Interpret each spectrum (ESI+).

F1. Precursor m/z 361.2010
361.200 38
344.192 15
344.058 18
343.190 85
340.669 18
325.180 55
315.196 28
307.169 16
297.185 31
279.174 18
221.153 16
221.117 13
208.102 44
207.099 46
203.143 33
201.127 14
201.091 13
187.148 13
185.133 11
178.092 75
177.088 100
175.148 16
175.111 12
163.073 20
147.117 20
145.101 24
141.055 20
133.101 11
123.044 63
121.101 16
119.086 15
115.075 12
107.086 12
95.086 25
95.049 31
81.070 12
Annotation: C21H29O5+; most likely C21H28O5 as [M+H]+. No structure assigned. Confidence 0.75. It comes off at 281 s.
Assigned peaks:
m/z 361.200 C21H29O5+ (precursor)
m/z 343.190 C21H27O4+
m/z 325.180 C21H25O3+
m/z 315.196 C20H27O3+
m/z 307.169 C21H23O2+
m/z 297.185 C20H25O2+
m/z 279.174 C20H23O+
m/z 221.153 C14H21O2+
m/z 221.117 C13H17O3+
m/z 203.143 C14H19O+
m/z 201.127 C14H17O+
m/z 201.091 C13H13O2+
m/z 187.148 C14H19+
m/z 185.133 C14H17+
m/z 175.148 C13H19+
m/z 175.111 C12H15O+
m/z 147.117 C11H15+
m/z 145.101 C11H13+
m/z 141.055 C7H9O3+
m/z 133.101 C10H13+
m/z 123.044 C7H7O2+
m/z 121.101 C9H13+
m/z 119.086 C9H11+
m/z 115.075 C6H11O2+
m/z 107.086 C8H11+
m/z 95.086 C7H11+
m/z 95.049 C6H7O+
m/z 81.070 C6H9+

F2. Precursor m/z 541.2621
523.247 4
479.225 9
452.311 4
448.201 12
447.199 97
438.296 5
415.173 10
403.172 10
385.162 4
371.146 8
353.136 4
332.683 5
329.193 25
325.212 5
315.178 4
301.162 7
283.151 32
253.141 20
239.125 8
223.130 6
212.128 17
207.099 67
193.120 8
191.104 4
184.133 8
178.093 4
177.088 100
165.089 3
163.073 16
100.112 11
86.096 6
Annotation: Best ion formula, uncertain: C27H41O11+. This spectrum alone may not be enough to confirm it. Much of the strong signal is not assigned to this ion. It comes off at 282 s.

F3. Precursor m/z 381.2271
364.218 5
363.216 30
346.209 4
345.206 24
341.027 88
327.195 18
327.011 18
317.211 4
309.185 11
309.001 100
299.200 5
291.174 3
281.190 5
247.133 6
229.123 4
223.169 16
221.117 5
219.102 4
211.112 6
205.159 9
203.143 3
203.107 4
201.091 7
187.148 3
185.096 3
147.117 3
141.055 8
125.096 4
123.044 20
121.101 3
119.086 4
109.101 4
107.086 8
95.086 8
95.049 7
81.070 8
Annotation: C21H33O6+; most likely C21H32O6 as [M+H]+. No structure assigned. Much of the strong signal is not assigned to this ion. It comes off at 283 s.

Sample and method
Organism or sample type: Alternaria
Mass spectrometer: Q Exactive
Extract: ethyl acetate
Method: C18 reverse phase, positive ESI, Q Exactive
Time: 3 weeks
Material: fungal culture extract
Project: Chemical and Genetic Fungal Diversity
Keywords: LCMS, ALTERNARIA
Accession: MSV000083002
